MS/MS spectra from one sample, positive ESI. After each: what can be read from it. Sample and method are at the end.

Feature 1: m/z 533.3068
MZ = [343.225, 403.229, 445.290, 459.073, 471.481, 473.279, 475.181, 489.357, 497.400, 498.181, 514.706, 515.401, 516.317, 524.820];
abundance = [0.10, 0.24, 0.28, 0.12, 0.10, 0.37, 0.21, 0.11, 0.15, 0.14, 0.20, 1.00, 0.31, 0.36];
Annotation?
Tentative composition C28H46NaO8+. A better scan would help confirm this. It comes off at 568 s.

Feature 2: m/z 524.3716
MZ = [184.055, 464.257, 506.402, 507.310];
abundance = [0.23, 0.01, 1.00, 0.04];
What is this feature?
Composition C26H55NO7P+; not identified further. A better scan would help confirm this. Much of the strong signal is not assigned to this ion. It comes off at 571 s.

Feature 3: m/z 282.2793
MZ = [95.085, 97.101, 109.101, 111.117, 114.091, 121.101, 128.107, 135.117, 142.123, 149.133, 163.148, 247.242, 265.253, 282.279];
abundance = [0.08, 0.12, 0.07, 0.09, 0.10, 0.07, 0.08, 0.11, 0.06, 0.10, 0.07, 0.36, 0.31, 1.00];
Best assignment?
A weak lead: FA 18:1 amide, C18H35NO, [M+H]+. It comes off at 576 s.
Assigned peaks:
282.279 = C18H36NO+ (precursor)
265.253 = C18H33O+ (loss of NH3)
247.242 = C18H31+ (loss of H2O + NH3)
149.133 = C11H17+
142.123 = C8H16NO+
135.117 = C10H15+
128.107 = C7H14NO+
121.101 = C9H13+
114.091 = C6H12NO+
111.117 = C8H15+
109.101 = C8H13+
97.101 = C7H13+
95.085 = C7H11+

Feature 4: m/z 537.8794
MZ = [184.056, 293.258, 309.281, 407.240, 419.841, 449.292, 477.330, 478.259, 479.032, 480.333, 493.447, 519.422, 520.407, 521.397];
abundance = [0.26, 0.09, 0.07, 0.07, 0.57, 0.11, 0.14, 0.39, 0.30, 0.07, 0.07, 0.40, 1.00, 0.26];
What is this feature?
Reads as inorganic or metal-containing ion. A better scan would help confirm this. It comes off at 580 s.

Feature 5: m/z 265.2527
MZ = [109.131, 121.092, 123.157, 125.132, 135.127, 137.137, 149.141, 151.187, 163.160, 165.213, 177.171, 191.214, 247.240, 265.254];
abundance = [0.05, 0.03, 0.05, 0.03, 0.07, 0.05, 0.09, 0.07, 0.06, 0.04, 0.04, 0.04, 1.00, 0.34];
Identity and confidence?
Composition C18H33O+; not identified further. A better scan would help confirm this. It comes off at 581 s.

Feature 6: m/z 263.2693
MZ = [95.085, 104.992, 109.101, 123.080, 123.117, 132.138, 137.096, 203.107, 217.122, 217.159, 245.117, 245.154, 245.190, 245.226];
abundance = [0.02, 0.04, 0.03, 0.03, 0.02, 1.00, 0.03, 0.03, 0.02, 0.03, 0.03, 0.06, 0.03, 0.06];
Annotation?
Tentative composition C14H35N2O2+. It comes off at 586 s.
Assigned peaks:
132.138 = C7H18NO+

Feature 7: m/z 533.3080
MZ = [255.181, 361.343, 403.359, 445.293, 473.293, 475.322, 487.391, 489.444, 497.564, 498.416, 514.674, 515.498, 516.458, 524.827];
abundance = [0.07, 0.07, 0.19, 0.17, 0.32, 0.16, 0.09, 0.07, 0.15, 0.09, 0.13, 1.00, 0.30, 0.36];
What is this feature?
Tentative composition C28H46NaO8+. It comes off at 593 s.

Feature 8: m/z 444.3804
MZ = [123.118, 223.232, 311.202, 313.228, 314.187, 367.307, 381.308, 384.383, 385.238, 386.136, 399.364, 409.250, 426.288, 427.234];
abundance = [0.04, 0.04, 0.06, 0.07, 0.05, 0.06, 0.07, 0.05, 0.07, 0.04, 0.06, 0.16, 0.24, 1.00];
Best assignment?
Reads as siloxane background ion. A better scan would help confirm this. It comes off at 598 s.

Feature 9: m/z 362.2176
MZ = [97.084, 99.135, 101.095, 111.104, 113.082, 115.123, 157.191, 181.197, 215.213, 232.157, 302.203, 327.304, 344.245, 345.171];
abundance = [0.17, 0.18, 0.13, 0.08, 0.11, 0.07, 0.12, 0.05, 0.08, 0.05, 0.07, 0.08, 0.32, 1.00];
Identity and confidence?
Composition C17H32NO7+; not identified further. A better scan would help confirm this. It comes off at 600 s.

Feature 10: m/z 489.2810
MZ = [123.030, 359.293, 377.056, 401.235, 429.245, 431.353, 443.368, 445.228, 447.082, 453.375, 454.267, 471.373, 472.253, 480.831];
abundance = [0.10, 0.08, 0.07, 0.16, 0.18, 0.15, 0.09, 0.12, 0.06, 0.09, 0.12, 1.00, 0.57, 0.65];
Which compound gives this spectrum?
Tentative composition C26H42NaO7+. A better scan would help confirm this. It comes off at 607 s.

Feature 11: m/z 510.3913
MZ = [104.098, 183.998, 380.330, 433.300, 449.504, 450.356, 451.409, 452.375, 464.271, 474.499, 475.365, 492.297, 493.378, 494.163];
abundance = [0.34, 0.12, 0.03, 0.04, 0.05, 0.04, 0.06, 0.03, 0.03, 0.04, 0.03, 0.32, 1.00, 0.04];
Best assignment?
Tentative composition C26H57NO6P+. It comes off at 609 s.

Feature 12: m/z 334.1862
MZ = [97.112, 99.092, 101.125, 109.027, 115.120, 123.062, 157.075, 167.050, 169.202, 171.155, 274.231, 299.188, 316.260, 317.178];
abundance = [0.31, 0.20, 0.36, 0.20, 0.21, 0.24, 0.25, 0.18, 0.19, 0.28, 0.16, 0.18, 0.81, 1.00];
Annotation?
Composition C15H28NO7+; not identified further. A better scan would help confirm this. Much of the strong signal is not assigned to this ion. It comes off at 611 s.

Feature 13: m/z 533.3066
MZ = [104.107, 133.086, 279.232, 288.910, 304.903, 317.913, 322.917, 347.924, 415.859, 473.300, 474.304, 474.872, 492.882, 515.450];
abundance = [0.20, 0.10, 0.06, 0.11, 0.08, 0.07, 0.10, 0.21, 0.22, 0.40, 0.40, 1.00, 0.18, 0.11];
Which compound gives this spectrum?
Tentative composition C28H46NaO8+. A better scan would help confirm this. Much of the strong signal is not assigned to this ion. It comes off at 613 s.

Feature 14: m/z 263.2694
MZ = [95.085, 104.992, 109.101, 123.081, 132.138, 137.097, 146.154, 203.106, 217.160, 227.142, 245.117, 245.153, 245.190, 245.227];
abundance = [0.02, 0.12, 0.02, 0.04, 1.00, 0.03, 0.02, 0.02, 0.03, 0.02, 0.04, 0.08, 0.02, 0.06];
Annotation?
Tentative composition C14H35N2O2+. It comes off at 617 s.
Assigned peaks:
132.138 = C7H18NO+

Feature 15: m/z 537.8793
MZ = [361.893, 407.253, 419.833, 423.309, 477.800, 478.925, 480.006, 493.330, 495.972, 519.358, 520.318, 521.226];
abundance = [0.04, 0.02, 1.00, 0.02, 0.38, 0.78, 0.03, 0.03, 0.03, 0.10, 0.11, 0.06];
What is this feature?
Reads as inorganic or metal-containing ion. A better scan would help confirm this. It comes off at 623 s.

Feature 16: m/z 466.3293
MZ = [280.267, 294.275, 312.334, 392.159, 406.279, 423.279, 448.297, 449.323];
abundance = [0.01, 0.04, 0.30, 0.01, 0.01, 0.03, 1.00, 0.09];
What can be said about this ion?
Composition C23H49NO6P+; not identified further. A better scan would help confirm this. It comes off at 626 s.

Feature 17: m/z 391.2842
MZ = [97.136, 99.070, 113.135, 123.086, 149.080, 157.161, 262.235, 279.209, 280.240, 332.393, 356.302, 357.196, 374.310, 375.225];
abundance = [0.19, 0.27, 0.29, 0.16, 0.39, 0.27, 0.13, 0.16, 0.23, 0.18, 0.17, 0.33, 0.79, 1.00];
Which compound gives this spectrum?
Tentative composition C24H39O4+. Much of the strong signal is not assigned to this ion. It comes off at 638 s.

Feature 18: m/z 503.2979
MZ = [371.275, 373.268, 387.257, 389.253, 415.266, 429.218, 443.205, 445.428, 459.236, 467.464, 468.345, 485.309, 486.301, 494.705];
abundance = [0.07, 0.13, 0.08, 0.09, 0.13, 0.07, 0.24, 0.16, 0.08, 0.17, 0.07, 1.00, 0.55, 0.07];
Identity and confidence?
Tentative composition C27H44NaO7+. It comes off at 642 s.

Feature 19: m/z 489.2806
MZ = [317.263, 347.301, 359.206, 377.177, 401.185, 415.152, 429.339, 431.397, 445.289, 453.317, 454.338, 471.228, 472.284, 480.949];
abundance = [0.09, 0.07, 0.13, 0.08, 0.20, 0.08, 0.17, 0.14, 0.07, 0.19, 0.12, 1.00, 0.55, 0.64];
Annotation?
Tentative composition C26H42NaO7+. A better scan would help confirm this. It comes off at 644 s.

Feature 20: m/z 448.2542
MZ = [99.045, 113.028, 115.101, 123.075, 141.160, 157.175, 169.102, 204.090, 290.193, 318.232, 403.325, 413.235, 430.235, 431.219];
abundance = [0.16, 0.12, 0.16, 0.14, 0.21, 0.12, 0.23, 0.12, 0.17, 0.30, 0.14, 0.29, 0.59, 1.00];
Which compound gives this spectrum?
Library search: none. Formula: undetermined. Low-mass fragments fit 169.102 C13H13+. It comes off at 644 s.

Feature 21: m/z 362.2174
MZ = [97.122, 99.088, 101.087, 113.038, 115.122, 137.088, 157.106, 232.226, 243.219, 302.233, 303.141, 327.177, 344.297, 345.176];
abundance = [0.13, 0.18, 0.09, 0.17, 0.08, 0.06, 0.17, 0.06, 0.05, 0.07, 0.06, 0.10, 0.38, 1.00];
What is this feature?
Composition C17H32NO7+; not identified further. A better scan would help confirm this. It comes off at 646 s.

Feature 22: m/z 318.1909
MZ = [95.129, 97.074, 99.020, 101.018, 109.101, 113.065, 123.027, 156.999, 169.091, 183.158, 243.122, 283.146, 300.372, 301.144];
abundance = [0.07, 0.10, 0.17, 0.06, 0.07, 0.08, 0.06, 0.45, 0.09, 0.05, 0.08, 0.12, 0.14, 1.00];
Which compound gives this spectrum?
Composition C15H28NO6+; not identified further. A better scan would help confirm this. Much of the strong signal is not assigned to this ion. It comes off at 648 s.

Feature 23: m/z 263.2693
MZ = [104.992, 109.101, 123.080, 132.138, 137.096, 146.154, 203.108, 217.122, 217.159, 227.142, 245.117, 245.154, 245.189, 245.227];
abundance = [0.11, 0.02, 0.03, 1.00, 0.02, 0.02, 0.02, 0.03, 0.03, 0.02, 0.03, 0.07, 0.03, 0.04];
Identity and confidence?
Tentative composition C14H35N2O2+. It comes off at 651 s.
Assigned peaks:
132.138 = C7H18NO+

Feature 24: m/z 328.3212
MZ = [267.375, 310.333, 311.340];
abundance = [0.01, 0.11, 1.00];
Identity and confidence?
Composition C20H42NO2+; not identified further. A better scan would help confirm this. Much of the strong signal is not assigned to this ion. It comes off at 658 s.

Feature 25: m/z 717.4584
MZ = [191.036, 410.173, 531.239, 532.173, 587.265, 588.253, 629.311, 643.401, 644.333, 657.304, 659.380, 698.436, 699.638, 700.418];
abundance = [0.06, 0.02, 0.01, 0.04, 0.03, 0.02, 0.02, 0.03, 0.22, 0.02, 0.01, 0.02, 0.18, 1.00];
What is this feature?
Tentative composition C42H61N4O6+. A better scan would help confirm this. It comes off at 659 s.

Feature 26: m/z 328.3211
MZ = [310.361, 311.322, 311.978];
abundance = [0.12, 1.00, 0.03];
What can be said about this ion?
Composition C20H42NO2+; not identified further. Much of the strong signal is not assigned to this ion. It comes off at 666 s.

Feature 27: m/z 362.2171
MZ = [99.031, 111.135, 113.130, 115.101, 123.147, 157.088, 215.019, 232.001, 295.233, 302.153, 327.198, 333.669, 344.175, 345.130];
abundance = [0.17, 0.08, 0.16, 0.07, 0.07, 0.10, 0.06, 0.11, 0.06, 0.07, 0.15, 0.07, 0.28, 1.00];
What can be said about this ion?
Composition C17H32NO7+; not identified further. A better scan would help confirm this. It comes off at 668 s.

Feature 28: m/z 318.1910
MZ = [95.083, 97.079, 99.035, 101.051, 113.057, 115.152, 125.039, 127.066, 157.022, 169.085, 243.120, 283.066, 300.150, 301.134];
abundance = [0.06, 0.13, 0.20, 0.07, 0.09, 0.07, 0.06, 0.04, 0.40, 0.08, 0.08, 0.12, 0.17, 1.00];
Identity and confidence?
Composition C15H28NO6+; not identified further. A better scan would help confirm this. Much of the strong signal is not assigned to this ion. It comes off at 670 s.

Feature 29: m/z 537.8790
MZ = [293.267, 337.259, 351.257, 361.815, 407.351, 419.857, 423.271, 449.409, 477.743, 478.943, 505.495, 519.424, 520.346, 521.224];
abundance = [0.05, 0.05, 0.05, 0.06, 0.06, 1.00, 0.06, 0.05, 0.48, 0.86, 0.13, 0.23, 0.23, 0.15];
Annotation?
Reads as inorganic or metal-containing ion. A better scan would help confirm this. It comes off at 671 s.

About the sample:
Source: Homo sapiens
Mass spectrometer: LTQ Velos ETD
Material: blood plasma
Method: LC-MS/MS lipidomics positive mode
Clinical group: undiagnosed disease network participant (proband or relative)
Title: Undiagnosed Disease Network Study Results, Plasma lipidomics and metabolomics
